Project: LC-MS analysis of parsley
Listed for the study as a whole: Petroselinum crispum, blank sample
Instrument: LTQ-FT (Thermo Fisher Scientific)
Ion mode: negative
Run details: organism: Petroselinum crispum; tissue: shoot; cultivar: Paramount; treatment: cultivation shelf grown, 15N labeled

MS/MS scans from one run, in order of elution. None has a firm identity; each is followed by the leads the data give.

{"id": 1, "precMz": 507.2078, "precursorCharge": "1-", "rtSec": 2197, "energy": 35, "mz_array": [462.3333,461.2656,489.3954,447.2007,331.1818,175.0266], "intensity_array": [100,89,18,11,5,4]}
The ion is C22H35O13-. This scan alone may not settle the call. Some main peaks are unassigned, so the spectrum may be mixed.

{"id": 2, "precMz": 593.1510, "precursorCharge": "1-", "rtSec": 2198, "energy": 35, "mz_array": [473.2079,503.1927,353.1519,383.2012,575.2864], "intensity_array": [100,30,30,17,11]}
Tentative composition C27H29O15-. This scan alone may not settle the call. Some main peaks are unassigned, so the spectrum may be mixed.

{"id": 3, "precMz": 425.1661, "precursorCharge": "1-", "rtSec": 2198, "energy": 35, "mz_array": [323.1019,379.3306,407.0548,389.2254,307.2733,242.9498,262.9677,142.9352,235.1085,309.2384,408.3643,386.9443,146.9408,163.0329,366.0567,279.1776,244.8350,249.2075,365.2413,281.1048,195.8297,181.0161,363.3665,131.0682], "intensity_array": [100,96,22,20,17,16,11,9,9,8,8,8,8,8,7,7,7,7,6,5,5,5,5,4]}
Tentative composition C17H29O12-. Some main peaks are unassigned, so the spectrum may be mixed.

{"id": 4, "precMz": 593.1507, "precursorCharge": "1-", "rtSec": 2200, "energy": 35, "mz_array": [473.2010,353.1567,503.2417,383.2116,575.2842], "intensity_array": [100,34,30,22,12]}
Tentative composition C27H29O15-. This scan alone may not settle the call. Some main peaks are unassigned, so the spectrum may be mixed.

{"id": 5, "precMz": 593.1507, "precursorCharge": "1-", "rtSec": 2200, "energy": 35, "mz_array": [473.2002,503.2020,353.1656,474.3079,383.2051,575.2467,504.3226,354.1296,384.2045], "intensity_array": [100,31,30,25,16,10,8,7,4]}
Tentative composition C27H29O15-. This scan alone may not settle the call. Some main peaks are unassigned, so the spectrum may be mixed.

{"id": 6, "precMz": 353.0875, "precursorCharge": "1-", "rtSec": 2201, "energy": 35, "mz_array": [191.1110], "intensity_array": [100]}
The ion is C16H17O9-. This scan alone may not settle the call. Some main peaks are unassigned, so the spectrum may be mixed.

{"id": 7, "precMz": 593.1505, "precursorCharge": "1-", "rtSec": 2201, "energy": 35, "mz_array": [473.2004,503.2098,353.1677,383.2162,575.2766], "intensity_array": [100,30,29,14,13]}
Tentative composition C27H29O15-. This scan alone may not settle the call. Some main peaks are unassigned, so the spectrum may be mixed.

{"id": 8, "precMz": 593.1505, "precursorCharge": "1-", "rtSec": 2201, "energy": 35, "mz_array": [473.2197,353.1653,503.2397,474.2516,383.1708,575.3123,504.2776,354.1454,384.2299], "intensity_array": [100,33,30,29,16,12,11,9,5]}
Tentative composition C27H29O15-. This scan alone may not settle the call. Some main peaks are unassigned, so the spectrum may be mixed.

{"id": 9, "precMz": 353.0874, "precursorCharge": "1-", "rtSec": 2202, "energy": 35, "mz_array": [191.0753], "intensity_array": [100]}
The ion is C16H17O9-. This scan alone may not settle the call. Some main peaks are unassigned, so the spectrum may be mixed.

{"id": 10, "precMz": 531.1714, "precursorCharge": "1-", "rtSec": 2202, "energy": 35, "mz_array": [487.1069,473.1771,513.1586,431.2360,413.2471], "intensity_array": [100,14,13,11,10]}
Candidate ion formulas, none certain: C36H23N2O3- (score 0.12, explains 68%).

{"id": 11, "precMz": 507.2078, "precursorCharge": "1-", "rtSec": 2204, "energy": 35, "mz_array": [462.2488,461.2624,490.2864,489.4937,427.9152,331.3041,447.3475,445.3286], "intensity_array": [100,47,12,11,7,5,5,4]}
The ion is C22H35O13-. This scan alone may not settle the call. Some main peaks are unassigned, so the spectrum may be mixed.

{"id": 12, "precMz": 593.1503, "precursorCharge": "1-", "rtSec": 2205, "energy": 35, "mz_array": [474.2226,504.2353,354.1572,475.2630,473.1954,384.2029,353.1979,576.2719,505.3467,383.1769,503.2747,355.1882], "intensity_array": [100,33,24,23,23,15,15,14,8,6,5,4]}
Tentative composition C27H29O15-. This scan alone may not settle the call. Some main peaks are unassigned, so the spectrum may be mixed.

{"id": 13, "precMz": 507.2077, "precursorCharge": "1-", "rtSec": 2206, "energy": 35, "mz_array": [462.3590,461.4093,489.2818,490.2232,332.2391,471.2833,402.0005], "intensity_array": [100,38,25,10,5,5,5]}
The ion is C22H35O13-. This scan alone may not settle the call. Some main peaks are unassigned, so the spectrum may be mixed.

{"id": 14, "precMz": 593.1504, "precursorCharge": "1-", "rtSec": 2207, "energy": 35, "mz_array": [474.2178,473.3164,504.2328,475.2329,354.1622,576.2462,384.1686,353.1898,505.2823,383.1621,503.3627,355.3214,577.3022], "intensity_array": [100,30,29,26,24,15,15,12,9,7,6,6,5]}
Tentative composition C27H29O15-. This scan alone may not settle the call. Some main peaks are unassigned, so the spectrum may be mixed.

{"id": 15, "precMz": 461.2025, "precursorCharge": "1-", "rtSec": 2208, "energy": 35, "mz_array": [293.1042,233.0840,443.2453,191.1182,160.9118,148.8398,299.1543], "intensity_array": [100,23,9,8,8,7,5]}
Tentative composition C21H33O11-. This ion alone may not settle the call. Some main peaks are unassigned, so the spectrum may be mixed.

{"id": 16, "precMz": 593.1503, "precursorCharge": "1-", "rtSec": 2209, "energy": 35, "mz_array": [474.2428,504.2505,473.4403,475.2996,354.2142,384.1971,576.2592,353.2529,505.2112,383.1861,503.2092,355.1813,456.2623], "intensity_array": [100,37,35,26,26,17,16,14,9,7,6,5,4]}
The ion is C27H29O15-. This scan alone may not settle the call. Some main peaks are unassigned, so the spectrum may be mixed.

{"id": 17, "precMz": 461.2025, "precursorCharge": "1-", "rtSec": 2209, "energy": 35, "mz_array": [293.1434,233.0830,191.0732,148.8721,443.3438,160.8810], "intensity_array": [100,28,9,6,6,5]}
Tentative composition C21H33O11-. This ion alone may not settle the call.

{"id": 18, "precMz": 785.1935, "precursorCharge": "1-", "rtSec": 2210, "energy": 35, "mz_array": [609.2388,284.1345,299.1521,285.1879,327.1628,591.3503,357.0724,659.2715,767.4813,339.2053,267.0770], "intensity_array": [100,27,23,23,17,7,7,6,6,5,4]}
Tentative composition C37H37O19-. This scan alone may not settle the call.

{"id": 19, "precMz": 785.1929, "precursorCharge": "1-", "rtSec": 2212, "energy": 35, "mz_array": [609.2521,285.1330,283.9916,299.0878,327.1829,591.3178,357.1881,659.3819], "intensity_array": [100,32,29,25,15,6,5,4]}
Tentative composition C37H37O19-. This scan alone may not settle the call. Some main peaks are unassigned, so the spectrum may be mixed.
